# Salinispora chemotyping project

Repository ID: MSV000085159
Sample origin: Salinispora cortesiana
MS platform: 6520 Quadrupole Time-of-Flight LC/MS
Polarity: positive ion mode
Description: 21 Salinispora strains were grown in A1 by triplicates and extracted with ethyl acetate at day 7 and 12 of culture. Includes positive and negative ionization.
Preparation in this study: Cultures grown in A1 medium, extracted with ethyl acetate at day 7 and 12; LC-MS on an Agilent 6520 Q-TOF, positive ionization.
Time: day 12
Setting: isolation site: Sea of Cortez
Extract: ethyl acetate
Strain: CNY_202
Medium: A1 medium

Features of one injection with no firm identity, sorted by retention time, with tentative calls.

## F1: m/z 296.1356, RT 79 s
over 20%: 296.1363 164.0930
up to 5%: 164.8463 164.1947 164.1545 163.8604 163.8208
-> Precursor loses C5H8O4 to 164.0930. [M+H]+ of C12H17N5O4; best candidate, uncertain: N6,N6-Dimethyladenosine, CN(C)c1ncnc2c1ncn2C1OC(CO)C(O)C1O. Estimated probability 0.55.
Ranked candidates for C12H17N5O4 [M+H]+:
  N6,N6-Dimethyladenosine, CN(C)c1ncnc2c1ncn2C1OC(CO)C(O)C1O (55%)
  n6-ethyladenosine, CCNc1ncnc2c1ncn2C1OC(CO)C(O)C1O (4%)
  something else (41%)

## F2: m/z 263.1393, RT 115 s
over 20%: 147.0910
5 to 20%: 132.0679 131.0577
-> Ion C14H19N2O3+, likely [M+H]+ of C14H18N2O3; structure open. Estimated probability 0.84.
Ranked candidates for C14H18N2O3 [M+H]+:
  Cc1cc2ncn(C3CC(O)C(CO)O3)c2cc1C (42%)
  Cc1cc2ncn(C3OC(CO)CC3O)c2cc1C (4%)
  something else (54%)

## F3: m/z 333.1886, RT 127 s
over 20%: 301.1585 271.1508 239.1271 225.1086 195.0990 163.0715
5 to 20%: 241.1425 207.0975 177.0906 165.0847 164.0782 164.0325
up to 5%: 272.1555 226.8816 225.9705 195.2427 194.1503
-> Main product ions: 271.1508 C10H19N6O3+, 207.0975 C7H15N2O5+. Ion C12H25N6O5+, likely [M+H]+ of C12H24N6O5; structure open. Estimated probability 0.95.
Ranked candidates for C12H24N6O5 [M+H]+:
  COCN(COC)c1nc(NCO)nc(N(COC)COC)n1 (47%)
  COCNc1nc(N(CO)COC)nc(N(COC)COC)n1 (30%)
  something else (23%)

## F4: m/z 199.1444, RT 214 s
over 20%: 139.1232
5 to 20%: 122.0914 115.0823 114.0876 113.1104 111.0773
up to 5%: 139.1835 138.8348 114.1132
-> Precursor loses C2H4O2 to 139.1232. Small ions: 139.1232 C8H15N2+. Ranked ion formulas (unconfirmed): C10H19N2O2+ (29% of fragment height).

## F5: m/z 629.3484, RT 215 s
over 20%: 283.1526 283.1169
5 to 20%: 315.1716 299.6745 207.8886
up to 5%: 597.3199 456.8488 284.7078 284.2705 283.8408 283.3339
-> Ranked ion formulas (unconfirmed): C39H49O7+ (67% of fragment height).

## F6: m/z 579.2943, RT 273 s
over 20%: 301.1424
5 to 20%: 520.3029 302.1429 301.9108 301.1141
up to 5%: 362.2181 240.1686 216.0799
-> Tentative composition C32H44NaO8+. Estimated probability 0.66.

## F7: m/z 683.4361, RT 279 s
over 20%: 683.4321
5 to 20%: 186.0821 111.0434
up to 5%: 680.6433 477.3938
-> [M+Na]+ of C35H64O11; best candidate, uncertain: CCCCCCCCCc1ccc(OCCOCCOCCOCCOCCOCCOCCOCCOCCOCCO)cc1. This ion alone may not settle the call. Estimated probability 0.65.
